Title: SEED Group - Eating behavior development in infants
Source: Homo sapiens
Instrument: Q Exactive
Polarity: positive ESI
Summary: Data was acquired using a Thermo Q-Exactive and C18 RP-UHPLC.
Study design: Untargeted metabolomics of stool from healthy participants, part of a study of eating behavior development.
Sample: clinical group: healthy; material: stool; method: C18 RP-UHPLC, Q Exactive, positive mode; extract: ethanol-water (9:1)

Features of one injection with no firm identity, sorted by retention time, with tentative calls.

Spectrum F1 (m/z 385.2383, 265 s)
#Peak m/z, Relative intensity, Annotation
109.0647, 100, C7H9O+
157.1011, 31, C12H13+
159.1167, 20, C12H15+
199.1479, 37, C15H19+
217.1227, 20, C14H17O2+
217.1583, 22, C15H21O+
241.1584, 44, C17H21O+
259.1688, 38, C17H23O2+
349.2162, 69, C24H29O2+ loss of 2 H2O
367.2267, 47, C24H31O3+ loss of H2O
Best ion formula, uncertain: C24H33O4+.

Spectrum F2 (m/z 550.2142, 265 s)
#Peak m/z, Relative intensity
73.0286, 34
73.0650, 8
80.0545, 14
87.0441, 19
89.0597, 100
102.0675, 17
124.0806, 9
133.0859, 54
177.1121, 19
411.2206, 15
Fragments with one fitting formula: 89.0597 C4H9O2+, 87.0441 C4H7O2+, 73.0650 C4H9O+, 73.0286 C3H5O2+. Often a marker: 89.0597 (polyethylene glycol unit); isomers are possible.

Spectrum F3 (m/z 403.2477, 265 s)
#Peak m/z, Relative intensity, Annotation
81.0699, 26, C6H9+
109.0647, 71, C7H9O+
157.1011, 38, C12H13+
159.1167, 30, C12H15+
199.1479, 55, C15H19+
217.1585, 30, C15H21O+
241.1584, 64, C17H21O+
259.1688, 63, C17H23O2+
349.2162, 100, C24H29O2+ loss of 3 H2O
367.2267, 88, C24H31O3+ loss of 2 H2O
Ion C24H35O5+, likely [M+H]+ of C24H34O5; structure open.

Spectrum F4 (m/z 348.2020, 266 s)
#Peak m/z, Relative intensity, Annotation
67.0545, 16, C5H7+
81.0700, 14, C6H9+
93.0698, 45, C7H9+
107.0855, 17, C8H11+
109.1011, 36, C8H13+
133.1011, 21, 
151.1117, 100, C10H15O+
155.1065, 17, C9H15O2+
173.1172, 50, C9H17O3+
211.1327, 38, C12H19O3+
Ion C16H30NO7+, likely [M+NH4]+ of C16H26O7; structure open.

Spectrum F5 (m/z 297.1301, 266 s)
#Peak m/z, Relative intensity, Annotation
67.0545, 5, C5H7+
95.0855, 84, C7H11+
96.0887, 3, 
155.1066, 9, C9H15O2+
215.1278, 8, C11H19O4+ loss of C2H3NaO2
237.1097, 37, C11H18NaO4+ loss of C2H4O2
297.1304, 100, C13H22NaO6+ (precursor)
Ion C13H22NaO6+, likely [M+Na]+ of C13H22O6; structure open.
Structure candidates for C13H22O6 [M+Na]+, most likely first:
- (3,5-diacetyloxy-2,4-dimethylpentyl) acetate, CC(=O)OCC(C)C(OC(C)=O)C(C)COC(C)=O 5%
- 2,2-bis(acetyloxymethyl)pentyl acetate, CCCC(COC(C)=O)(COC(C)=O)COC(C)=O 5%
- 4,7-diacetyloxyheptyl acetate, CC(=O)OCCCC(CCCOC(C)=O)OC(C)=O 4%
- not listed 86%

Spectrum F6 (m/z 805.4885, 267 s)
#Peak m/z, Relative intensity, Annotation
79.0543, 14, C6H7+
81.0336, 22, C5H5O+
83.0492, 11, C5H7O+
89.0598, 13, 
109.0648, 13, C7H9O+
241.1587, 14, C17H21O+
259.1691, 21, C17H23O2+
349.2162, 41, C24H29O2+
367.2267, 100, C24H31O3+
385.2374, 22, C24H33O4+
[2M+H]+ of C24H34O5; a weak lead is Dehydrocholic acid, CC(CCC(=O)O)C1CCC2C3C(=O)CC4CC(=O)CCC4(C)C3CC(=O)C12C or something close to it. Another ion of the same compound would help confirm this.

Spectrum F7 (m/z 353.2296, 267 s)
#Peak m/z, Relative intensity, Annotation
93.0699, 59, C7H9+
95.0491, 16, C6H7O+
107.0855, 14, C8H11+
109.1011, 16, C8H13+
133.1011, 17, 
151.1117, 73, C10H15O+
173.0937, 11, 
233.1148, 42, 
293.1354, 100, 
353.2283, 88, C18H34NaO5+ (precursor)
Ion C18H34NaO5+, likely [M+Na]+ of C18H34O5; structure open.

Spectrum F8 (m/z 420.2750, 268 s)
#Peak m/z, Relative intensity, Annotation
81.0700, 42, C6H9+
95.0855, 81, C7H11+
145.1011, 83, C11H13+
147.1169, 49, C11H15+
251.1791, 74, 
349.2160, 51, C24H29O2+ loss of H9NO3
365.2837, 66, 
367.2268, 100, C24H31O3+ loss of 2 H2O + NH3
383.2939, 53, 
385.2375, 70, C24H33O4+ loss of H2O + NH3
Ion C24H38NO5+, likely [M+NH4]+ of C24H34O5; structure open.

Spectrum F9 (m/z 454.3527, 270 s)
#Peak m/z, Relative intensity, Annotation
95.0854, 34, C7H11+
145.1012, 30, C11H13+
169.1011, 21, C13H13+
239.1792, 26, C18H23+
251.1791, 65, 
283.2050, 36, 
347.2735, 40, 
365.2839, 100, C26H37O+ loss of H11NO4
383.2943, 72, C26H39O2+ loss of H9NO3
401.3050, 47, C26H41O3+ loss of 2 H2O + NH3
Ion C26H48NO5+, likely [M+NH4]+ of C26H44O5; structure open. Likely class: Steroids and steroid derivatives.

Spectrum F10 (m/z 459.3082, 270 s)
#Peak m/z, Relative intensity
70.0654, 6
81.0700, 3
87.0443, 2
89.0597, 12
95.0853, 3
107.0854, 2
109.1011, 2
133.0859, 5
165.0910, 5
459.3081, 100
Fragments with one fitting formula: 109.1011 C8H13+, 107.0854 C8H11+, 95.0853 C7H11+, 89.0597 C4H9O2+, 87.0443 C4H7O2+, 81.0700 C6H9+, 70.0654 C4H8N+. Often a marker: 89.0597 (polyethylene glycol unit), 70.0654 (proline immonium); isomers are possible.

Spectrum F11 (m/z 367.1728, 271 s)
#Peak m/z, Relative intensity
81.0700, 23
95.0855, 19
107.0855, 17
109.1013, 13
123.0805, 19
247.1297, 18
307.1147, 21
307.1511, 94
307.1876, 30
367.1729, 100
Losses from the precursor: C2H4O2 to 307.1511. Fragments with one fitting formula: 123.0805 C8H11O+, 109.1013 C8H13+, 107.0855 C8H11+, 95.0855 C7H11+, 81.0700 C6H9+.

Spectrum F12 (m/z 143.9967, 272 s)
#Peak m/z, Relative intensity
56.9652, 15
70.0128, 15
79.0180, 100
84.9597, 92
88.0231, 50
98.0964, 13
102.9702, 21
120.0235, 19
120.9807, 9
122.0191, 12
Fragments with one fitting formula: 79.0180 C5H3O+.

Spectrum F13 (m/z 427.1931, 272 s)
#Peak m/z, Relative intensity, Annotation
81.0700, 18, C6H9+
109.1011, 16, C8H13+
147.1167, 25, C11H15+
159.1168, 17, C12H15+
247.1689, 16, C16H23O2+
355.2632, 100, 
356.2666, 35, 
367.1715, 18, C17H28NaO7+ loss of C2H4O2
373.2737, 36, 
374.2768, 16, 
Best ion formula, uncertain: C19H32NaO9+.

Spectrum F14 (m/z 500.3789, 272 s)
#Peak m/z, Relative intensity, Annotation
57.0339, 8, C3H5O+
59.0495, 100, C3H7O+
115.0753, 4, C6H11O2+
117.0909, 39, C6H13O2+
175.1328, 14, C9H19O3+
233.1745, 4, C12H25O4+
[M+NH4]+ of C24H50O9, probably PPG (8), CC(O)COC(C)COC(C)COC(C)COC(C)COC(C)COC(C)COC(C)CO. Likely class: Organooxygen compounds.
Structure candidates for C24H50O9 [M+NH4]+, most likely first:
- PPG (8), CC(O)COC(C)COC(C)COC(C)COC(C)COC(C)COC(C)COC(C)CO 72%
- CC(O)COC(C)COC(C)COC(C)COCC(C)OCC(C)OCC(C)OCC(C)O 6%
- not listed 22%

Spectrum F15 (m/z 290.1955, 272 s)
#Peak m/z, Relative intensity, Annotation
71.0494, 69, C4H7O+
81.0700, 7, C6H9+
83.0856, 10, C6H11+
93.0698, 13, C7H9+
95.0854, 63, C7H11+
107.0855, 18, C8H11+
109.1011, 9, C8H13+
135.1167, 58, C10H15+
153.1273, 100, C10H17O+
213.1484, 22, C12H21O3+ loss of C2H7NO2
Ion C14H28NO5+, likely [M+NH4]+ of C14H24O5; structure open.
